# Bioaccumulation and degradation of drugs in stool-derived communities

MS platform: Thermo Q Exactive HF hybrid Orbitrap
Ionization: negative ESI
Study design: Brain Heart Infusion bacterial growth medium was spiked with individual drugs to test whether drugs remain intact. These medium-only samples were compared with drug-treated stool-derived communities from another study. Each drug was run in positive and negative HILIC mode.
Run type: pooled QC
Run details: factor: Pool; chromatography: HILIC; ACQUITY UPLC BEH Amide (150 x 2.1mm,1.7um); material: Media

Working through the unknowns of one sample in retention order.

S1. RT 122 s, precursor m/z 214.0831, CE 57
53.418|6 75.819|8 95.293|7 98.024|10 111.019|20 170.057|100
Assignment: Ion C8H12N3O4-, likely [M-H]- of C8H13N3O4; structure open.
Peak formulas, by exact mass: 170.057 C6H8N3O3- loss of C2H4O; 111.019 C4H3N2O2-; 98.024 C4H4NO2-
Candidates for C8H13N3O4 [M-H]-, with the chance of each: CC(O)C1NC(=O)C(CC(N)=O)NC1=O (in silico) 0.08; CC(O)C1NC(=O)CNC(=O)CNC1=O (in silico) 0.06; none of these 0.86

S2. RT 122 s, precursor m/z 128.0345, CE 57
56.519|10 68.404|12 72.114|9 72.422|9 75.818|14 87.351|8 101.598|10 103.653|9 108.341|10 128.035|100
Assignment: Best ion formula, uncertain: C5H6NO3-. This scan alone may not settle the call.

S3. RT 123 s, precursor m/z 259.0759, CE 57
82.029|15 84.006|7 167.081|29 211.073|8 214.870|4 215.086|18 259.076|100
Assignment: [M-H]- of C10H16N2O4S; probably PyroGlu-Met, CSCCC(NC(=O)C1CCC(=O)N1)C(=O)O or a near isomer. Class: Carboxylic acids and derivatives.
Peak formulas, by exact mass: 259.076 C10H15N2O4S- precursor; 167.081 C8H11N2O2- loss of C2H4O2S; 82.029 C4H4NO-
Candidates for C10H16N2O4S [M-H]-, with the chance of each: PyroGlu-Met, CSCCC(NC(=O)C1CCC(=O)N1)C(=O)O 0.71; none of these 0.29

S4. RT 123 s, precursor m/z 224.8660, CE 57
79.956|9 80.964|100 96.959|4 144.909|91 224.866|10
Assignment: Likely inorganic or metal-containing ion.

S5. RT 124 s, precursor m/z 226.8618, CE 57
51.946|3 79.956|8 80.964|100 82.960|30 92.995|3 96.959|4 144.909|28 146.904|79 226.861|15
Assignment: Likely inorganic or metal-containing ion. The spectrum may be mixed.

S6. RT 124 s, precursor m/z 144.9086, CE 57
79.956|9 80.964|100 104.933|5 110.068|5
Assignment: Likely inorganic or metal-containing ion.

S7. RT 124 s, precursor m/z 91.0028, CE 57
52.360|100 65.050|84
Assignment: Likely inorganic or metal-containing ion. This scan alone may not settle the call.

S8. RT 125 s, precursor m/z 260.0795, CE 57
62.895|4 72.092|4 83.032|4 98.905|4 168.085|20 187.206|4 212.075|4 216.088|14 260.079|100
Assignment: Ion formula C10H15N2O4S-; adduct and structure open. What was isolated is the M+1 isotope of that ion.

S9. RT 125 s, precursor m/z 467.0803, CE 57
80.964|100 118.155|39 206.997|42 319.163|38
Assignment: Likely inorganic or metal-containing ion. This scan alone may not settle the call.

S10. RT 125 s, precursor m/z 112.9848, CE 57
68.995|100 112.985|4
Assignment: [M-H]- of C2HF3O2, probably Trifluoroacetic acid, O=C(O)C(F)(F)F. This scan alone may not settle the call.
Peak formulas, by exact mass: 112.985 C2F3O2- precursor; 68.995 CF3- loss of CO2
Candidates for C2HF3O2 [M-H]-, with the chance of each: Trifluoroacetic acid, O=C(O)C(F)(F)F 0.77; none of these 0.23

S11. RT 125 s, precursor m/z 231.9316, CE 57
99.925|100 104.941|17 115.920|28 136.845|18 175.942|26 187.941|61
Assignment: Likely inorganic or metal-containing ion.

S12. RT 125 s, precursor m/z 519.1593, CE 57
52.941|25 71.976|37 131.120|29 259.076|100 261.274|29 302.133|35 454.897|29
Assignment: Ion formula C20H31N4O8S2-; adduct and structure open. Another ion of the same compound would help confirm this.

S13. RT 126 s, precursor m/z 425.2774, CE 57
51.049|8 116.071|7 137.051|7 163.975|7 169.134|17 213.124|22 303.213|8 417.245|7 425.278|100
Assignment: Best ion formula, uncertain: C21H37N4O5-.
Peak formulas, by exact mass: 425.278 C21H37N4O5- precursor; 213.124 C10H17N2O3-; 169.134 C9H17N2O-; 116.071 C5H10NO2-
Candidates for C21H38N4O5 [M-H]-, with the chance of each: CC(C)CC(NC(=O)C(N)C(C)C)C(=O)N1CCCC1C(=O)NC(C(=O)O)C(C)C 0.30; none of these 0.70

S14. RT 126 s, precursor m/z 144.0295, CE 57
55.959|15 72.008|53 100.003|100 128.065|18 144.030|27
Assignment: Ion C5H6NO4-, likely [M-H]- of C5H7NO4; structure open.
Peak formulas, by exact mass: 144.030 C5H6NO4- precursor; 100.003 C3H2NO3- loss of C2H4O; 72.008 C2H2NO2- loss of C3H4O2

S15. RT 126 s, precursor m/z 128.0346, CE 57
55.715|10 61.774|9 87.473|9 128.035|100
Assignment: Ion formula C5H6NO3-; adduct and structure open. This scan alone may not settle the call.

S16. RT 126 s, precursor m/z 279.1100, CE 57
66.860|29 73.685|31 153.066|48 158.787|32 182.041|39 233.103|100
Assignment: Best ion formula, uncertain: C12H15N4O4-.
Peak formulas, by exact mass: 233.103 C11H13N4O2- loss of CH2O2; 153.066 C7H9N2O2-
